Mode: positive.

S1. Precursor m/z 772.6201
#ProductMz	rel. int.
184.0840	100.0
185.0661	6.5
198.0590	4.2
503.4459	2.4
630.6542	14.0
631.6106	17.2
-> Best ion formula, uncertain: C44H87NO7P+. A better scan would help confirm this. Much of the strong signal is not assigned to this ion. Retention 21.8 min.

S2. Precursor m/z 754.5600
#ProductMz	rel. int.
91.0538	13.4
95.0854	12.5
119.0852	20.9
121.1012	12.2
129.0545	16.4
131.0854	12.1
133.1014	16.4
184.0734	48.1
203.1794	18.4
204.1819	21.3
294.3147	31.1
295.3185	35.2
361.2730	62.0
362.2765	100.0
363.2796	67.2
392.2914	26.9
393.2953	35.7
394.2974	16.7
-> Fragments with one fitting formula: 131.0854 C10H11+, 129.0545 C6H9O3+, 121.1012 C9H13+, 119.0852 C9H11+, 95.0854 C7H11+, 91.0538 C7H7+. Retention 21.9 min.

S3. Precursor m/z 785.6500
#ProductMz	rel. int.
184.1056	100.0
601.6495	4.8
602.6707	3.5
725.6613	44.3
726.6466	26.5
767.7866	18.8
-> Best ion formula, uncertain: C45H90N2O6P+. A better scan would help confirm this. Much of the strong signal is not assigned to this ion. Retention 22.0 min.

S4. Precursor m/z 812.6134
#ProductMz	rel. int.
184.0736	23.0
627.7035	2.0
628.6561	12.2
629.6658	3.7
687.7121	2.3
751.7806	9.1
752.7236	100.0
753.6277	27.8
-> Best ion formula, uncertain: C46H87NO8P+. Much of the strong signal is not assigned to this ion. Retention 22.0 min.

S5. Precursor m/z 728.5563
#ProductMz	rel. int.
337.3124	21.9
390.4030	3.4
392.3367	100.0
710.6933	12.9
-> Best ion formula, uncertain: C41H79NO7P+. A better scan would help confirm this. Retention 22.1 min.

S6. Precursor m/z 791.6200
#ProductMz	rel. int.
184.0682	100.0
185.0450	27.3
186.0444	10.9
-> Best ion formula, uncertain: C47H84NO8+. The selected precursor is its M+1 isotope peak. Retention 22.1 min.

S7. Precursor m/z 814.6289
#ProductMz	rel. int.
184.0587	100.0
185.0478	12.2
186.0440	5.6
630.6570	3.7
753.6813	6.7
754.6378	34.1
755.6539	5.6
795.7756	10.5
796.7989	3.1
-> The ion is C46H89NO8P+. A better scan would help confirm this. Retention 22.2 min.

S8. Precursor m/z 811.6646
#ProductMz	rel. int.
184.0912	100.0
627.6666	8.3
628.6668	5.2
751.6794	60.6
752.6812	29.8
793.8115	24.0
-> Best ion formula, uncertain: C47H92N2O6P+. A better scan would help confirm this. Much of the strong signal is not assigned to this ion. Retention 22.2 min.

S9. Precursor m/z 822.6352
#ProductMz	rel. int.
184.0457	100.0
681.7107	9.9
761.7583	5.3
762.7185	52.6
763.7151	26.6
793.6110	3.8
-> Best ion formula, uncertain: C48H89NO7P+. A better scan would help confirm this. Retention 22.3 min.

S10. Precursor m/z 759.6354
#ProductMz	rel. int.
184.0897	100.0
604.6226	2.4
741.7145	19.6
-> Best ion formula, uncertain: C43H88N2O6P+. A better scan would help confirm this. Retention 22.3 min.

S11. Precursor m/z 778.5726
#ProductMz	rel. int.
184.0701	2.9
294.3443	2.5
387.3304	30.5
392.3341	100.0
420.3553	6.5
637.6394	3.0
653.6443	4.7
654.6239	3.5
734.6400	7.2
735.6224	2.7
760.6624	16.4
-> The ion is C45H81NO7P+. A better scan would help confirm this. Retention 22.4 min.

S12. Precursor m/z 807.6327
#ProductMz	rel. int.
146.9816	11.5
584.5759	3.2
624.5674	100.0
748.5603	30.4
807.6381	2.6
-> Neutral losses: C3H9N to 748.5603. A weak lead: SM 40:2;O2, C45H89N2O6P, [M+Na]+. (p = 0.51). Retention 22.4 min.

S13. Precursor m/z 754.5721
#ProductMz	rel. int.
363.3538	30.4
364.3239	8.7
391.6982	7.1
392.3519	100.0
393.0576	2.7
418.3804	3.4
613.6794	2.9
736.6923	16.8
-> The ion is C43H81NO7P+. A better scan would help confirm this. (p = 0.97). Retention 22.5 min.

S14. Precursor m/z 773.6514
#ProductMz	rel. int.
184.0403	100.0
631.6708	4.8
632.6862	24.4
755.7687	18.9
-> The ion is C44H90N2O6P+. A better scan would help confirm this. Retention 22.5 min.

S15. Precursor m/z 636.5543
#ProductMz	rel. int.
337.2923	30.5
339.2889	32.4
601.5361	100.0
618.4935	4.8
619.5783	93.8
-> The ion is C39H74NO5+. A better scan would help confirm this. Much of the strong signal is not assigned to this ion. Retention 22.5 min.

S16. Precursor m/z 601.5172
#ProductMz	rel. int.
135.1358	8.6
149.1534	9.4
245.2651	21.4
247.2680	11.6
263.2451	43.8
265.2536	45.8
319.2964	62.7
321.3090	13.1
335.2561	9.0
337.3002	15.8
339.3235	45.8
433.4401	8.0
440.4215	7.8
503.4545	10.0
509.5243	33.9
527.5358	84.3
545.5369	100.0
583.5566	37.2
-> Best ion formula, uncertain: C39H69O4+. Retention 22.5 min.

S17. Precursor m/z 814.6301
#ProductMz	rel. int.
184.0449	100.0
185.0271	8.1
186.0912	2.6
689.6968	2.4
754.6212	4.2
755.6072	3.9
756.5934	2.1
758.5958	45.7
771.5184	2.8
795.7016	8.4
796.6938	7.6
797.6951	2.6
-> Best ion formula, uncertain: C46H89NO8P+. A better scan would help confirm this. Retention 22.6 min.

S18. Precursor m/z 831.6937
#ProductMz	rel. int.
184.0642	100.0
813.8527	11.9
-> Likely formula C47H95N2O7P ([M+H]+, ion C47H96N2O7P+). A better scan would help confirm this. (p = 0.71). Retention 22.6 min.

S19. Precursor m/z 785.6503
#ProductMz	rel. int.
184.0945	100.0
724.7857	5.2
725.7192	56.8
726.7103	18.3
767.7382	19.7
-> Best ion formula, uncertain: C45H90N2O6P+. Retention 22.6 min.

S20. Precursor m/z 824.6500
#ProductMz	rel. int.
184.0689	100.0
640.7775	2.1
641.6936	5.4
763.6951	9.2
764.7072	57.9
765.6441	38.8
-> Best ion formula, uncertain: C48H91NO7P+. Retention 22.7 min.

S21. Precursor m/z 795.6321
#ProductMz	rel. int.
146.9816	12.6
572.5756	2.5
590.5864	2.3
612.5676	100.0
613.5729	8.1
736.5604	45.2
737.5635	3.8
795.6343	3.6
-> Neutral losses: C3H9N to 736.5604. Assigned ions: 736.5604 C41H80NNaO6P+, 146.9816 C2H5NaO4P+. Likely formula C44H89N2O6P ([M+Na]+, ion C44H89N2NaO6P+). (p = 0.78). Retention 22.7 min.

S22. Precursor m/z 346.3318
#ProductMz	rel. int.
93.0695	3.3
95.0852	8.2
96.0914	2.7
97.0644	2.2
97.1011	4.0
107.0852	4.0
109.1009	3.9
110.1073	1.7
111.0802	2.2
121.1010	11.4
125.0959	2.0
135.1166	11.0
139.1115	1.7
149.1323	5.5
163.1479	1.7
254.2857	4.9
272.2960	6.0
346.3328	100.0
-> Fragments with one fitting formula: 135.1166 C10H15+, 121.1010 C9H13+, 111.0802 C7H11O+, 109.1009 C8H13+, 107.0852 C8H11+, 97.1011 C7H13+, 95.0852 C7H11+, 93.0695 C7H9+. Retention 22.8 min.

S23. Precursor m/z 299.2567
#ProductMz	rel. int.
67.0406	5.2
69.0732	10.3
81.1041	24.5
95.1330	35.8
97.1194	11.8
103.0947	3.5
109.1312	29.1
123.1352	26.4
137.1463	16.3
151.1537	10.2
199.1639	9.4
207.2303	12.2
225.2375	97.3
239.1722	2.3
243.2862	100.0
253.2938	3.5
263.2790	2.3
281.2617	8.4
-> The ion is C18H35O3+. A better scan would help confirm this. Much of the strong signal is not assigned to this ion. Retention 22.8 min.

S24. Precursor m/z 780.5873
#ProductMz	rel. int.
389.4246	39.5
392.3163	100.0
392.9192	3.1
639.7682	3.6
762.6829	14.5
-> The ion is C45H83NO7P+. Class: Glycerophospholipids. A better scan would help confirm this. (p = 0.98). Retention 22.8 min.

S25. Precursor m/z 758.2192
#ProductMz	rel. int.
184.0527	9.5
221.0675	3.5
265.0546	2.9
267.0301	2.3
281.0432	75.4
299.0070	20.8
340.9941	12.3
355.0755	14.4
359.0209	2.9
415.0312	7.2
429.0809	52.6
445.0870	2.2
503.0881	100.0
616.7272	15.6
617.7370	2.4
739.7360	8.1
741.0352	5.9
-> Reads as siloxane background ion. A better scan would help confirm this. (p = 0.93). Retention 22.8 min.

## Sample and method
Source: Homo sapiens
Mass spectrometer: LTQ Velos ETD
Method: LC-MS/MS lipidomics, positive mode
Material: blood plasma
Title: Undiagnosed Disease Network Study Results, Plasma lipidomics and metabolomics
